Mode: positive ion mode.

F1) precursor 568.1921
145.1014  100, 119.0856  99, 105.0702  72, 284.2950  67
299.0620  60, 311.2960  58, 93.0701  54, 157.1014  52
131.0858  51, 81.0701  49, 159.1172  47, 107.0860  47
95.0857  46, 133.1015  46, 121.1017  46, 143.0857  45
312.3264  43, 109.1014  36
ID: Likely siloxane background ion. This scan alone may not settle the call. Observed at 708 s.

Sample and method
Listed for the study as a whole: Homo sapiens, Solanum lycopersicum
MS platform: Q Exactive
Group: mixture percent fecal 1_fecal 2_tomato_serum: 20_40_20_20
Extract: 70/30 methanol/water, SPE
Method: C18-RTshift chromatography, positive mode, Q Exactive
Material: mixture of extracts
Title: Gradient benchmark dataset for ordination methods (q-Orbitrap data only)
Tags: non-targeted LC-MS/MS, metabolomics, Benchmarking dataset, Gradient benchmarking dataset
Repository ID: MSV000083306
